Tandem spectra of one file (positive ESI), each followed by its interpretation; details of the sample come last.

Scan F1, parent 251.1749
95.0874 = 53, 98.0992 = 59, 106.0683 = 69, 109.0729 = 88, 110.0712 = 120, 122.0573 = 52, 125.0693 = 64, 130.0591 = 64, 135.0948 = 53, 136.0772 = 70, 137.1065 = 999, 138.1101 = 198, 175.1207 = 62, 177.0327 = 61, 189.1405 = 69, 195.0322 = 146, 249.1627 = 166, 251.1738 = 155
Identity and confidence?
Tentative composition C14H23N2O2+. RT = 2.6 min.
Peak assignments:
- 136.0772: C8H10NO+
- 137.1065: C8H13N2+
- 189.1405: C12H17N2+ (loss of C2H6O2)
- 251.1738: C14H23N2O2+ (precursor)

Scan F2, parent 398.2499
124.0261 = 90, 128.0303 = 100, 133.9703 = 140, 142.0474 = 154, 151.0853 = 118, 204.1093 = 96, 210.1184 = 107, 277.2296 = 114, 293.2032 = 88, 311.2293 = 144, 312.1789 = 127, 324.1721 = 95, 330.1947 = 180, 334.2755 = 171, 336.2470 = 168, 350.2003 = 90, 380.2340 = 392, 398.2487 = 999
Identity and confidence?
Tentative composition C19H37NNaO6+. This ion alone may not settle the call. RT = 3.9 min

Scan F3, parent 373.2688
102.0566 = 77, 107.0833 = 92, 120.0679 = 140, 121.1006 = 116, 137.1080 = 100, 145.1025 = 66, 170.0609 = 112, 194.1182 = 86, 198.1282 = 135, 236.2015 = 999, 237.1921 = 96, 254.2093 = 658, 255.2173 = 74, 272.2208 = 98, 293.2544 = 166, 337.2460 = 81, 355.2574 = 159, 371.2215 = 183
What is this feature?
Tentative composition C19H37N2O5+. This scan alone may not settle the call. RT = 3.4 min.
Possible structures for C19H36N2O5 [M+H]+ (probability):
- Lipoxamycin, CC(C)CCCC(=O)CCCCCCC(=O)CCN(O)C(=O)C(N)CO (0.24)
- CCCCCCCCCCCCCC(=O)NCC(=O)NC(CO)C(=O)O (0.09)
- 2-amino-N-(3,10-dioxohexadecyl)-N,3-dihydroxypropanamide, CCCCCCC(=O)CCCCCCC(=O)CCN(O)C(=O)C(N)CO (0.03)
- not listed (0.64)
Peak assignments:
- 102.0566: C4H8NO2+
- 121.1006: C9H13+
- 137.1080: C8H13N2+
- 145.1025: C11H13+
- 170.0609: C11H8NO+
- 194.1182: C11H16NO2+
- 198.1282: C14H16N+
- 236.2015: C15H26NO+
- 272.2208: C15H30NO3+
- 355.2574: C19H35N2O4+ (loss of H2O)

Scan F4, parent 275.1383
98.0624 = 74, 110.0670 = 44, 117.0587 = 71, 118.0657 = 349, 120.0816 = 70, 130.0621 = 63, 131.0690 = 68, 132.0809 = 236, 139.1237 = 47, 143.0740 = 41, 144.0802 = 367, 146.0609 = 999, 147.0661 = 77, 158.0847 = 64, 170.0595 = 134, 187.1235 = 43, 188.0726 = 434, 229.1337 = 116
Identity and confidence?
Tentatively 3-(1H-indol-3-yl)-2-(2-methylpropanamido)propanoic acid, CC(C)C(=O)NC(Cc1c[nH]c2ccccc12)C(=O)O or a related isomer (C15H18N2O3, [M+H]+). RT = 1.9 min.
Peak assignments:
- 118.0657: C8H8N+
- 120.0816: C8H10N+
- 132.0809: C9H10N+
- 139.1237: C8H15N2+
- 144.0802: C10H10N+
- 146.0609: C9H8NO+
- 170.0595: C11H8NO+
- 187.1235: C12H15N2+ (loss of C3H4O3)
- 188.0726: C11H10NO2+ (loss of C4H9NO)
- 229.1337: C14H17N2O+ (loss of CH2O2)

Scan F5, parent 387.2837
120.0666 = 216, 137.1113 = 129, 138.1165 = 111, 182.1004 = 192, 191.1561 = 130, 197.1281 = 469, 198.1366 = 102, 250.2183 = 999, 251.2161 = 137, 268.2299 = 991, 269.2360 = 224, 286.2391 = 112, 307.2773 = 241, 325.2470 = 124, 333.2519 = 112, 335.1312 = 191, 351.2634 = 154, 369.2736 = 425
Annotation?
C20H39N2O5+; most likely C20H38N2O5 as [M+H]+. No structure assigned. This scan alone may not settle the call. RT = 3.7 min.
Peak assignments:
- 120.0666: C4H10NO3+
- 191.1561: C12H19N2+
- 197.1281: C10H17N2O2+
- 250.2183: C16H28NO+
- 268.2299: C16H30NO2+
- 286.2391: C16H32NO3+
- 307.2773: C19H35N2O+ (loss of CH4O4)
- 325.2470: C18H33N2O3+ (loss of C2H6O2)
- 351.2634: C20H35N2O3+ (loss of 2 H2O)
- 369.2736: C20H37N2O4+ (loss of H2O)

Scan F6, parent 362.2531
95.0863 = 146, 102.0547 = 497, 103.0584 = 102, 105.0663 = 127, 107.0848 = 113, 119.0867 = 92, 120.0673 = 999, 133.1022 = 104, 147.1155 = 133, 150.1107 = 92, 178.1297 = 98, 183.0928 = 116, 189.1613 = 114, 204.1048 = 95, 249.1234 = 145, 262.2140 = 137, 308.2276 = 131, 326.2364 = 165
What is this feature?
Ion formula C18H36NO6+; adduct and structure open. This scan alone may not settle the call. RT = 3.8 min.
Possible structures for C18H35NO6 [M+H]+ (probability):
- Broussonetine F, O=C(CCCCO)CCCCCCCC(O)C1NC(CO)C(O)C1O (0.11)
- Broussonetine E, O=C(CCCO)CCCCCCCCC(O)C1NC(CO)C(O)C1O (0.03)
- not listed (0.86)
Peak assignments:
- 95.0863: C7H11+
- 102.0547: C4H8NO2+
- 107.0848: C8H11+
- 119.0867: C9H11+
- 120.0673: C4H10NO3+
- 133.1022: C10H13+
- 326.2364: C18H32NO4+ (loss of 2 H2O)

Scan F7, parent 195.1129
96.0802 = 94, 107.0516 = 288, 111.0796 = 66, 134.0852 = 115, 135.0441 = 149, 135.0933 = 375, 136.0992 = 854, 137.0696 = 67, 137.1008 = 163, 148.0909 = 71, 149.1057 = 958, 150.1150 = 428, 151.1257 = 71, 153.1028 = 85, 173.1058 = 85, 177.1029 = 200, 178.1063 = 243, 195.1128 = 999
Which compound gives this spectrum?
C10H15N2O2+; most likely C10H14N2O2 as [M+H]+. No structure assigned. This scan alone may not settle the call. RT = 2.3 min.
Peak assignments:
- 96.0802: C6H10N+ (loss of C4H5NO2)
- 111.0796: C7H11O+ (loss of C3H4N2O)
- 135.0441: C8H7O2+ (loss of C2H8N2)
- 135.0933: C8H11N2+ (loss of C2H4O2)
- 153.1028: C8H13N2O+ (loss of C2H2O)
- 177.1029: C10H13N2O+ (loss of H2O)
- 195.1128: C10H15N2O2+ (precursor)

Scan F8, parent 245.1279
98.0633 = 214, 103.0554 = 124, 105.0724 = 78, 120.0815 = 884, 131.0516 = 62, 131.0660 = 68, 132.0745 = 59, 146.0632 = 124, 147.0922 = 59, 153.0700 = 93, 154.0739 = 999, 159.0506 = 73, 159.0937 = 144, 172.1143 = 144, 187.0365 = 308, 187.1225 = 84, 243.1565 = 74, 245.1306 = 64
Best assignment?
C14H17N2O2+; most likely C14H16N2O2 as [M+H]+. No structure assigned. RT = 3.1 min.
Possible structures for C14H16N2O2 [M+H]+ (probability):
- cyclo(L-Phe-D-Pro), O=C1NC(Cc2ccccc2)C(=O)N2CCCC12 (0.25)
- not listed (0.75)
Peak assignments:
- 103.0554: C8H7+
- 120.0815: C8H10N+
- 147.0922: C9H11N2+ (loss of C5H6O2)
- 153.0700: C12H9+ (loss of C2H8N2O2)
- 187.1225: C12H15N2+ (loss of C2H2O2)
- 245.1306: C14H17N2O2+ (precursor)

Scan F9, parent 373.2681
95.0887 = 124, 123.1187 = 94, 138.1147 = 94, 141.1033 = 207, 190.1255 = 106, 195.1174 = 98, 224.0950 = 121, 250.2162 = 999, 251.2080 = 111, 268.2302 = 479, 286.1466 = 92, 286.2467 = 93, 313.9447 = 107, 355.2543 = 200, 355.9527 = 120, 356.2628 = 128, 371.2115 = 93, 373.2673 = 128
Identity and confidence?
Tentative composition C19H37N2O5+. This scan alone may not settle the call. RT = 3.6 min.
Possible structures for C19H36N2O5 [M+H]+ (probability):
- Lipoxamycin, CC(C)CCCC(=O)CCCCCCC(=O)CCN(O)C(=O)C(N)CO (0.24)
- CCCCCCCCCCCCCC(=O)NCC(=O)NC(CO)C(=O)O (0.09)
- 2-amino-N-(3,10-dioxohexadecyl)-N,3-dihydroxypropanamide, CCCCCCC(=O)CCCCCCC(=O)CCN(O)C(=O)C(N)CO (0.03)
- not listed (0.64)
Peak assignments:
- 141.1033: C7H13N2O+
- 195.1174: C15H15+
- 250.2162: C16H28NO+
- 268.2302: C16H30NO2+
- 373.2673: C19H37N2O5+ (precursor)

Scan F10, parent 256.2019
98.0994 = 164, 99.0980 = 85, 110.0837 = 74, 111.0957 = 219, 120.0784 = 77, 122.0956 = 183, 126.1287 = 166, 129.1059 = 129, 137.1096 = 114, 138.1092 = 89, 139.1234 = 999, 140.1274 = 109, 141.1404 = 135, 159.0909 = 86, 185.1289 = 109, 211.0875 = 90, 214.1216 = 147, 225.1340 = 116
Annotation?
Low-mass fragments fit 141.1404 C8H17N2+, 139.1234 C8H15N2+, 126.1287 C8H16N+. Formula candidates: C13H26N3O2+ (score 0.47, explains 41%). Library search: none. RT = 2.3 min

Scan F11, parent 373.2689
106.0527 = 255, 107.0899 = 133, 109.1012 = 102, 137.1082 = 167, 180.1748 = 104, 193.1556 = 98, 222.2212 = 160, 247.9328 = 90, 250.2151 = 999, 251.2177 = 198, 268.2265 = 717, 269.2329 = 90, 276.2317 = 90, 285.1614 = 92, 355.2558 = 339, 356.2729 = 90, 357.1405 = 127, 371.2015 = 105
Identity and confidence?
Tentative composition C19H37N2O5+. This scan alone may not settle the call. RT = 3.6 min.
Possible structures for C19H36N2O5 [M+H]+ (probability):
- Lipoxamycin, CC(C)CCCC(=O)CCCCCCC(=O)CCN(O)C(=O)C(N)CO (0.24)
- CCCCCCCCCCCCCC(=O)NCC(=O)NC(CO)C(=O)O (0.09)
- not listed (0.67)
Peak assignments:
- 109.1012: C8H13+
- 137.1082: C8H13N2+
- 180.1748: C12H22N+
- 193.1556: C8H21N2O3+
- 222.2212: C15H28N+
- 250.2151: C16H28NO+
- 268.2265: C16H30NO2+
- 276.2317: C18H30NO+ (loss of CH7NO4)

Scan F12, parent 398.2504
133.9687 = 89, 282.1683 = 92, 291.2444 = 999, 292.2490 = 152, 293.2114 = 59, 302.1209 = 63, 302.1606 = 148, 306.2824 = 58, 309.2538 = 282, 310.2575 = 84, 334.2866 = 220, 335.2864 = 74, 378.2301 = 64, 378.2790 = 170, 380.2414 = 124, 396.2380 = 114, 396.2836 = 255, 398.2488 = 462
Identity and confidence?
Ion formula C19H37NNaO6+; adduct and structure open. This ion alone may not settle the call. Some main peaks are unassigned, so the spectrum may be mixed. RT = 3.9 min

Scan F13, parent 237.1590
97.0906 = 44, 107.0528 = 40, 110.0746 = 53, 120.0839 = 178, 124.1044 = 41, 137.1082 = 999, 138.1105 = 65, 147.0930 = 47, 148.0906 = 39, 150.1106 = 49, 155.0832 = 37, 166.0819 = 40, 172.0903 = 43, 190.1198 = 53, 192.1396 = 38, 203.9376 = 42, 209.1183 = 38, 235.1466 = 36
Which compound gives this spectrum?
Tentative composition C13H21N2O2+. This scan alone may not settle the call. RT = 1.4 min.
Peak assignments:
- 137.1082: C8H13N2+
- 147.0930: C9H11N2+ (loss of C4H10O2)

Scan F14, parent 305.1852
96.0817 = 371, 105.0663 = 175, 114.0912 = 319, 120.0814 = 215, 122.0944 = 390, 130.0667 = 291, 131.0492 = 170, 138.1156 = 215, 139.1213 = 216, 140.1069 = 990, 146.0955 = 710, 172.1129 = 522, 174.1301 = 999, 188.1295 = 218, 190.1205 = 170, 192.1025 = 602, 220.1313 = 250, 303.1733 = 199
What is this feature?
Low-mass fragments fit 172.1129 C12H14N+, 120.0814 C8H10N+, 96.0817 C6H10N+. Commonly read as 120.0814 (phenylalanine immonium), though other structures fit. No formula scored well. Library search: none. RT = 2.9 min

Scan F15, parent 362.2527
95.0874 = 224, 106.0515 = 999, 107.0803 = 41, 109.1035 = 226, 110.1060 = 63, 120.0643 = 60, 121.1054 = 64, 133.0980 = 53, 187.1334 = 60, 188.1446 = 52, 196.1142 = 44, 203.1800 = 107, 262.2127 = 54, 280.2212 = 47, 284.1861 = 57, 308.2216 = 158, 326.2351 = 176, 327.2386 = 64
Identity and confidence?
Ion formula C18H36NO6+; adduct and structure open. This scan alone may not settle the call. RT = 3.9 min.
Possible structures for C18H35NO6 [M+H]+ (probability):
- Broussonetine F, O=C(CCCCO)CCCCCCCC(O)C1NC(CO)C(O)C1O (0.11)
- Broussonetine E, O=C(CCCO)CCCCCCCCC(O)C1NC(CO)C(O)C1O (0.03)
- not listed (0.86)
Peak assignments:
- 106.0515: C3H8NO3+
- 187.1334: C10H19O3+
- 188.1446: C13H18N+
- 196.1142: C14H14N+
- 203.1800: C15H23+
- 284.1861: C15H26NO4+ (loss of C3H10O2)
- 308.2216: C18H30NO3+ (loss of 3 H2O)
- 326.2351: C18H32NO4+ (loss of 2 H2O)

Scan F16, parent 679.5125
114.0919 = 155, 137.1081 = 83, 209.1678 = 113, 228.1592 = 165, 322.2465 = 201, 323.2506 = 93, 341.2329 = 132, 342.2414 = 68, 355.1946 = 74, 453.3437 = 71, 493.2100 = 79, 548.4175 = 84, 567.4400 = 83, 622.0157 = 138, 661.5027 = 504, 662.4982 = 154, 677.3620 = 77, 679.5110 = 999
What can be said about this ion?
Tentative composition C36H67N6O6+. This scan alone may not settle the call. RT = 3.5 min.
Peak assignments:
- 114.0919: C6H12NO+
- 137.1081: C8H13N2+
- 228.1592: C12H22NO3+
- 322.2465: C13H32N5O4+
- 661.5027: C36H65N6O5+ (loss of H2O)
- 679.5110: C36H67N6O6+ (precursor)

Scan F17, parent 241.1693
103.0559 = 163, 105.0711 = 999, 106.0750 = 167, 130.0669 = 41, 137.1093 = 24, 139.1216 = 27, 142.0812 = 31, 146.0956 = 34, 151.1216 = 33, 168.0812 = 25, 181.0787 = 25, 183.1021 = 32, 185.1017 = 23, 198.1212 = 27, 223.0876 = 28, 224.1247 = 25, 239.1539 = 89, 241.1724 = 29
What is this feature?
C16H21N2+; most likely C16H20N2 as [M+H]+. No structure assigned. This scan alone may not settle the call. RT = 2.8 min.
Peak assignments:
- 103.0559: C8H7+
- 105.0711: C8H9+
- 130.0669: C9H8N+
- 241.1724: C16H21N2+ (precursor)

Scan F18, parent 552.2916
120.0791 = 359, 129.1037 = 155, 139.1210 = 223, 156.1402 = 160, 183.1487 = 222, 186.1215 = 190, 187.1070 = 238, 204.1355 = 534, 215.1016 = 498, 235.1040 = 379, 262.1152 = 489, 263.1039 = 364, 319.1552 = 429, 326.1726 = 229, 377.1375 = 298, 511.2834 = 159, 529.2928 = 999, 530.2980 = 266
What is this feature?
Low-mass fragments fit 156.1402 C9H18NO+, 129.1037 C6H13N2O+. No formula scored well. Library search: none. RT = 3.2 min

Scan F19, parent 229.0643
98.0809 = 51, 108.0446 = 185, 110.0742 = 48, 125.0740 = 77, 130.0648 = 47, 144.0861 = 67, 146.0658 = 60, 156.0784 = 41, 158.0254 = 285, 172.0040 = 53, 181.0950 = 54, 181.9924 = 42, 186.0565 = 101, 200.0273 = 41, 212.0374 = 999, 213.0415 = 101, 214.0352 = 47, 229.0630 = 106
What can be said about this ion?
Tentative composition C9H13N2O3S+. The call may need more than this one scan. RT = 1.9 min.
Peak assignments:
- 108.0446: C6H6NO+
- 130.0648: C9H8N+ (loss of H5NO3S)
- 212.0374: C9H10NO3S+ (loss of NH3)
- 229.0630: C9H13N2O3S+ (precursor)

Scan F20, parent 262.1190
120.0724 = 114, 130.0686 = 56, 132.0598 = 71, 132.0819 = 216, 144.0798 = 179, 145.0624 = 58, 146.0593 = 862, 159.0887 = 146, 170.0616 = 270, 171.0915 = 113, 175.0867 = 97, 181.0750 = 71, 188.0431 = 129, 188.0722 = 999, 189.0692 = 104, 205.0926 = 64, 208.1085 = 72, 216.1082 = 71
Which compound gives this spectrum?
Tentatively Glycyl-tryptophan, NCC(=O)NC(Cc1c[nH]c2ccccc12)C(=O)O or a related isomer (C13H15N3O3, [M+H]+). RT = 1.6 min.
Possible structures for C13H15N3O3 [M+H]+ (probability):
- Glycyl-tryptophan, NCC(=O)NC(Cc1c[nH]c2ccccc12)C(=O)O (0.66)
- not listed (0.34)
Peak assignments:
- 132.0819: C9H10N+
- 144.0798: C10H10N+
- 145.0624: C5H9N2O3+
- 146.0593: C9H8NO+
- 170.0616: C11H8NO+ (loss of C2H8N2O2)
- 171.0915: C11H11N2+ (loss of C2H5NO3)
- 175.0867: C10H11N2O+ (loss of C3H5NO2)
- 181.0750: C12H9N2+ (loss of CH7NO3)
- 188.0722: C11H10NO2+ (loss of C2H6N2O)
- 208.1085: C10H14N3O2+ (loss of C3H2O)

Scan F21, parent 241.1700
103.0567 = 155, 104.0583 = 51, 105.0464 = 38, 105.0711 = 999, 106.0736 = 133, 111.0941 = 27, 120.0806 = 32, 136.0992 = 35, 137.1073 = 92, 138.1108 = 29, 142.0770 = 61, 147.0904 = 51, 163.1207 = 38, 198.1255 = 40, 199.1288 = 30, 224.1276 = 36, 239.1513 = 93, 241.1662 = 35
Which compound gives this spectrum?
C16H21N2+; most likely C16H20N2 as [M+H]+. No structure assigned. This scan alone may not settle the call. RT = 2.8 min.
Peak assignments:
- 105.0711: C8H9+
- 137.1073: C8H13N2+

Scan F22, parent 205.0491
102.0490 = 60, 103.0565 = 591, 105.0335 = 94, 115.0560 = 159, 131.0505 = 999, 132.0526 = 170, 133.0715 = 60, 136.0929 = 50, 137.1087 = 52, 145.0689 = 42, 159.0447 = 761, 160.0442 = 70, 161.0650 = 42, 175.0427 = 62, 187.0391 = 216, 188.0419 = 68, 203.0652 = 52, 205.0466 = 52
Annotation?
C11H9O4+; most likely C11H8O4 as [M+H]+. No structure assigned. This scan alone may not settle the call. RT = 3.1 min.
Peak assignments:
- 105.0335: C7H5O+
- 131.0505: C9H7O+ (loss of C2H2O3)
- 159.0447: C10H7O2+ (loss of CH2O2)
- 187.0391: C11H7O3+ (loss of H2O)

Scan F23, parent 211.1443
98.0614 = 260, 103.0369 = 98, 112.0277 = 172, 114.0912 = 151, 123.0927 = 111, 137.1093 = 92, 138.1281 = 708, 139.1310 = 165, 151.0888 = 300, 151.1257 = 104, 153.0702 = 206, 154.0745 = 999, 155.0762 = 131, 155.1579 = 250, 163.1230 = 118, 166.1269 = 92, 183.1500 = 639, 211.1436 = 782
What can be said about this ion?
Tentatively Cyclo(proline-leucine), CC(C)CC1NC(=O)C2CCCN2C1=O or a related isomer (C11H18N2O2, [M+H]+). RT = 2.6 min.
Possible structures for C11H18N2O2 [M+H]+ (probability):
- Cyclo(proline-leucine), CC(C)CC1NC(=O)C2CCCN2C1=O (0.57)
- not listed (0.43)
Peak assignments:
- 98.0614: C5H8NO+
- 114.0912: C6H12NO+ (loss of C5H7NO)
- 123.0927: C7H11N2+ (loss of C4H8O2)
- 138.1281: C9H16N+ (loss of C2H3NO2)
- 163.1230: C10H15N2+ (loss of CH4O2)
- 183.1500: C10H19N2O+ (loss of CO)
- 211.1436: C11H19N2O2+ (precursor)

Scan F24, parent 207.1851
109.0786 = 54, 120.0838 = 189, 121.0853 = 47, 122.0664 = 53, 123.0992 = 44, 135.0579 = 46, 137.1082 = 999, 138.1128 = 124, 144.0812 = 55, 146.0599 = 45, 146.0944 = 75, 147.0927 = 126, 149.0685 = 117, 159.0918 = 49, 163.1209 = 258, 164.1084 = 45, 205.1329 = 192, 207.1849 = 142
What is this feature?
C13H23N2+; most likely C13H22N2 as [M+H]+. No structure assigned. RT = 2.3 min

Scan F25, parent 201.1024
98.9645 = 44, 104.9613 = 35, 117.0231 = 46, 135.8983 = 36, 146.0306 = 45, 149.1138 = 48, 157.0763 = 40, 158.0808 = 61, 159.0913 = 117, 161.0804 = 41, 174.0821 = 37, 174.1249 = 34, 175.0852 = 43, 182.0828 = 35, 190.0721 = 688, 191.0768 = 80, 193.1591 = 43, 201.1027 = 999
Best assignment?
Tentative composition C12H13N2O+. RT = 3.7 min

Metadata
Organism: Bacillus subtilis
Instrument: maXis
Study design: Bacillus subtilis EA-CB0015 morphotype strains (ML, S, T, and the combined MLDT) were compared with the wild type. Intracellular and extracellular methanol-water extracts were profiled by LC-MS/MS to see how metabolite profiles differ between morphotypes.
Strain: EA-CB0015
Genotype: morphotype S
Data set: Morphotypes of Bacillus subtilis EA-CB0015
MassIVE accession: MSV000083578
